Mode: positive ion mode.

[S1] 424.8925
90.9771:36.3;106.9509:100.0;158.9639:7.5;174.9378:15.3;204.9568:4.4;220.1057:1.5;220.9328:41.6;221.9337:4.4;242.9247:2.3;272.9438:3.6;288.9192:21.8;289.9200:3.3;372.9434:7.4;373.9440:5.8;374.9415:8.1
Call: Reads as inorganic or metal-containing ion. Estimated probability 0.80. RT = 2.6 min

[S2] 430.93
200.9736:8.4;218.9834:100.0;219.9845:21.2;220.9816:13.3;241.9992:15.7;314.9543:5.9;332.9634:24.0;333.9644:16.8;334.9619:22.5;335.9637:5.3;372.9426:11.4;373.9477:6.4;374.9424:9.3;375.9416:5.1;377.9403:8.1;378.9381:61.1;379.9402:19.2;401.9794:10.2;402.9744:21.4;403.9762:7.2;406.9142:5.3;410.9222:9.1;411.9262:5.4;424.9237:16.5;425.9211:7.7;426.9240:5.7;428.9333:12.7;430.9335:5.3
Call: Reads as inorganic or metal-containing ion. Estimated probability 0.65. RT = 2.4 min

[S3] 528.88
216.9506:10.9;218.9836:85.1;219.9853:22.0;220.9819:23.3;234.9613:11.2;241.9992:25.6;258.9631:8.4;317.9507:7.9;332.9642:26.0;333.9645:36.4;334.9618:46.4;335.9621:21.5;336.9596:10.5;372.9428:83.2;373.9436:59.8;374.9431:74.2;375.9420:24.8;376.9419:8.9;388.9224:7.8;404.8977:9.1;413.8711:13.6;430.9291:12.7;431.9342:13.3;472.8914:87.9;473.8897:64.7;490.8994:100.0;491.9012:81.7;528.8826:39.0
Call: Reads as inorganic or metal-containing ion. Estimated probability 0.65. RT = 2.3 min

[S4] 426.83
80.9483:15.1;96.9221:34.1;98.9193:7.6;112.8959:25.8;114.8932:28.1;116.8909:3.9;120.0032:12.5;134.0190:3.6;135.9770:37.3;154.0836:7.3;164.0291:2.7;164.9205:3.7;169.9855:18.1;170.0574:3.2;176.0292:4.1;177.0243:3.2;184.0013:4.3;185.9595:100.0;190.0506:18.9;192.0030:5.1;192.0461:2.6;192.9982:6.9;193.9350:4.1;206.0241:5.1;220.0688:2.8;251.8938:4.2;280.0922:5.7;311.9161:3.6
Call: Reads as inorganic or metal-containing ion. Estimated probability 0.65. RT = 2.8 min

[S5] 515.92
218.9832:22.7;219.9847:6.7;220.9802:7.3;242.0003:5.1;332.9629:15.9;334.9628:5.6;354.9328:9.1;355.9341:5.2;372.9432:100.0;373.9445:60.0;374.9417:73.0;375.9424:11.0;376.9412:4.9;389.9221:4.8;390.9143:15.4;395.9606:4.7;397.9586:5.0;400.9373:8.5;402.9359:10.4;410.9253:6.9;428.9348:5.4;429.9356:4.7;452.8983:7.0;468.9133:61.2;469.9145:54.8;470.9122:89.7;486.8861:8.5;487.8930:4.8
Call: Reads as inorganic or metal-containing ion. Estimated probability 0.65. RT = 2.3 min

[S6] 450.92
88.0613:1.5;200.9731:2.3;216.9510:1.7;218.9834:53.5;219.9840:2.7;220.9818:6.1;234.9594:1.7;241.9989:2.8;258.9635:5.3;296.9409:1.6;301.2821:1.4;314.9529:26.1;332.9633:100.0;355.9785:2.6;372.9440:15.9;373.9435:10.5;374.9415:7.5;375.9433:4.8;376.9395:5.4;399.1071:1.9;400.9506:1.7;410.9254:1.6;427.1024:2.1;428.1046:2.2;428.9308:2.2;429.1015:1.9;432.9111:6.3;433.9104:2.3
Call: Reads as inorganic or metal-containing ion. Estimated probability 0.65. RT = 2.3 min

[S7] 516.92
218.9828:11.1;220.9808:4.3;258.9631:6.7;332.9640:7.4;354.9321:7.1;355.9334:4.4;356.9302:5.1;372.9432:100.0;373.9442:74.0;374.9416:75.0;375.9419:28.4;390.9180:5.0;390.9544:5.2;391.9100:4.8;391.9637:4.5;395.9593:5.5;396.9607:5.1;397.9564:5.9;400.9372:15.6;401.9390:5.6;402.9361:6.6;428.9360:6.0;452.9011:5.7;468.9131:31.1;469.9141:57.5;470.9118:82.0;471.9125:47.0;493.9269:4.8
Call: Reads as inorganic or metal-containing ion. Estimated probability 0.80. RT = 2.5 min

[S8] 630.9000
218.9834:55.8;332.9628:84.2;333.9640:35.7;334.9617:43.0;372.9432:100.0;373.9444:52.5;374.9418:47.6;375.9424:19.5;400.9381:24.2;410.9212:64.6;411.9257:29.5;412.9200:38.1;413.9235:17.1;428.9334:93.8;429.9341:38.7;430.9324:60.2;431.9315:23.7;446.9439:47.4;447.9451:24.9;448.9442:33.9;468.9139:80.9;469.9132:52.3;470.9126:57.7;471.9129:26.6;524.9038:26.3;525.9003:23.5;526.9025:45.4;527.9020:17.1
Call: Reads as inorganic or metal-containing ion. Estimated probability 0.65. RT = 2.5 min

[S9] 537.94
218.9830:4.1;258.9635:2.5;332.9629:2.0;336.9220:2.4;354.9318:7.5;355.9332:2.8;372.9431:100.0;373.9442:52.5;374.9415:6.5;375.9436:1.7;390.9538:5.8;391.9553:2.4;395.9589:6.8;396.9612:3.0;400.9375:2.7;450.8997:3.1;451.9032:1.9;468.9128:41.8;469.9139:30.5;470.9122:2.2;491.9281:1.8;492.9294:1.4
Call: Reads as inorganic or metal-containing ion. Estimated probability 0.65. RT = 2.4 min

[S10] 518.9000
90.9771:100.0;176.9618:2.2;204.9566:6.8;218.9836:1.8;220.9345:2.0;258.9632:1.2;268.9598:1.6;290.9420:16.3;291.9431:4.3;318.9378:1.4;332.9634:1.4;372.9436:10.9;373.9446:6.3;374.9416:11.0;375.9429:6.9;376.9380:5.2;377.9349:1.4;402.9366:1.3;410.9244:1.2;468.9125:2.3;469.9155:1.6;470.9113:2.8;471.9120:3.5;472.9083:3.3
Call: Reads as inorganic or metal-containing ion. Estimated probability 0.65. RT = 2.6 min

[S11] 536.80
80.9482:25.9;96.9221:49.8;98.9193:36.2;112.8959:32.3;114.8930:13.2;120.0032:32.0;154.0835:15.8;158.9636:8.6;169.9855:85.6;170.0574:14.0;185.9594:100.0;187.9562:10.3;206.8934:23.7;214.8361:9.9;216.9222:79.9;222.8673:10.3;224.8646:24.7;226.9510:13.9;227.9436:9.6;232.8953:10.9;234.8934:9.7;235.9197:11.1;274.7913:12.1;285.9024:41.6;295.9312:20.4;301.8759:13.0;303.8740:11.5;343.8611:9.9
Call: Reads as inorganic or metal-containing ion. Estimated probability 0.65. RT = 2.7 min

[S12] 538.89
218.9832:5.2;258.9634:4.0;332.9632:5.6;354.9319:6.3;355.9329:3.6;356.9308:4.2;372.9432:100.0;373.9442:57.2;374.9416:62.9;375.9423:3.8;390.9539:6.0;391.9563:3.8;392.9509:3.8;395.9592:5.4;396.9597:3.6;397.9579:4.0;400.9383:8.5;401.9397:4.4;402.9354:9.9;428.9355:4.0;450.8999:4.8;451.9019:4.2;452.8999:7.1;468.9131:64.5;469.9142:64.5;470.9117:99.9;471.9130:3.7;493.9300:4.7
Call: Reads as inorganic or metal-containing ion. Estimated probability 0.65. RT = 2.4 min

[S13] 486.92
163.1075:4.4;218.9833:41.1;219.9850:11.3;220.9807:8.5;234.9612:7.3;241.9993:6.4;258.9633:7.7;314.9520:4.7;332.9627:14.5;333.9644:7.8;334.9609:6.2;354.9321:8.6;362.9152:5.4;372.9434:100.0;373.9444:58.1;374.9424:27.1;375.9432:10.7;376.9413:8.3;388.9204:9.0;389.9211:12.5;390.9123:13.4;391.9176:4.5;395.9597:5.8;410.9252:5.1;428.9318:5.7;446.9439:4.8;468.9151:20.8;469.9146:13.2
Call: Reads as inorganic or metal-containing ion. Estimated probability 0.65. RT = 2.5 min

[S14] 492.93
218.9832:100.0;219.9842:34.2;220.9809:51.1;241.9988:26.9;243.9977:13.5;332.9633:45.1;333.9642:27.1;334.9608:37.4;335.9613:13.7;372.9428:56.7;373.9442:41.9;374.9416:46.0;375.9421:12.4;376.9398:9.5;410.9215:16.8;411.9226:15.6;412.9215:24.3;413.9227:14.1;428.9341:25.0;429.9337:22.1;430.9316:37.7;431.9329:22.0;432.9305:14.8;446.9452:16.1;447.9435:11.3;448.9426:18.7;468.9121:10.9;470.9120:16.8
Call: Reads as inorganic or metal-containing ion. Estimated probability 0.65. RT = 2.4 min

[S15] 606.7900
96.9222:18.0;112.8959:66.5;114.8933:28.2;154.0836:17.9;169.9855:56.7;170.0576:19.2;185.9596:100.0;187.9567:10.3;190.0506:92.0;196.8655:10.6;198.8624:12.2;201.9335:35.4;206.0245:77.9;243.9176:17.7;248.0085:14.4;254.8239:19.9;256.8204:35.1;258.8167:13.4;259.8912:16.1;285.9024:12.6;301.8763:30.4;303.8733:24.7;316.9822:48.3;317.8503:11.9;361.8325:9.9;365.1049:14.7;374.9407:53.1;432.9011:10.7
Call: Reads as inorganic or metal-containing ion. Estimated probability 0.65. RT = 2.8 min

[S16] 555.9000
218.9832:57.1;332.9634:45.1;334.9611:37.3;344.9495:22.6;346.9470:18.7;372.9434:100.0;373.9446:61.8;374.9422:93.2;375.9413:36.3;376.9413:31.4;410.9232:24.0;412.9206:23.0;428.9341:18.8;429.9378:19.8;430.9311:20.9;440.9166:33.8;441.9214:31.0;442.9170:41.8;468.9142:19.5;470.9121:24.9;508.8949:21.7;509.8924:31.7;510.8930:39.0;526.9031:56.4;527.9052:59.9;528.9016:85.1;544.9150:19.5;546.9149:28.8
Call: Reads as inorganic or metal-containing ion. Estimated probability 0.65. RT = 2.4 min

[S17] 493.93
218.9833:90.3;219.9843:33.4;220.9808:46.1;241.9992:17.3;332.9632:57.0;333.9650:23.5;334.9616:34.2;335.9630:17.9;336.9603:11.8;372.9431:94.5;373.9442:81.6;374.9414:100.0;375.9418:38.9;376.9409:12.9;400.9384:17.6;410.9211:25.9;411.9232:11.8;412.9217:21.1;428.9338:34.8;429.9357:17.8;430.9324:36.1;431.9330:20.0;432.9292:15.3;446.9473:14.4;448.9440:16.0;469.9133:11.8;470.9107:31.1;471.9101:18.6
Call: Reads as inorganic or metal-containing ion. Estimated probability 0.65. RT = 2.4 min

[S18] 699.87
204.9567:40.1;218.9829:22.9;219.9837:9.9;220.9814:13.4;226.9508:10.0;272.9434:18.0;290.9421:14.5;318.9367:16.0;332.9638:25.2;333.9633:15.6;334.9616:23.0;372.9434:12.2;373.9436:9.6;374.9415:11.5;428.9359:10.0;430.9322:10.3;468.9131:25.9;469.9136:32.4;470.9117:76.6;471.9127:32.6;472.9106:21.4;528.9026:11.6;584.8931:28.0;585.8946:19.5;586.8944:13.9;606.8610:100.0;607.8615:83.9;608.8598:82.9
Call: Reads as inorganic or metal-containing ion. Estimated probability 0.80. RT = 2.6 min

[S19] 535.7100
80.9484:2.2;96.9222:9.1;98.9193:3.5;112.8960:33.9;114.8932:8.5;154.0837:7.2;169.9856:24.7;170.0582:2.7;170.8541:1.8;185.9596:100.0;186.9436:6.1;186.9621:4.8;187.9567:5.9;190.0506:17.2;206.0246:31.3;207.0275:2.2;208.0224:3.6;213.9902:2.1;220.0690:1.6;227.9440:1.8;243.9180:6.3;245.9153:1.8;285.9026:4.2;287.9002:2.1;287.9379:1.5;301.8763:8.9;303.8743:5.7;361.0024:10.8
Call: Reads as inorganic or metal-containing ion. Estimated probability 0.65. RT = 2.8 min

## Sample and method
Organism or sample type: Theonella swinhoei
Acquired on: Q Exactive
Preparation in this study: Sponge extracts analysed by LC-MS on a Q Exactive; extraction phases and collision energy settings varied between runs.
Sample: material: sponge tissue
Study: Theonella swinhoei (white chemotype)
Accession: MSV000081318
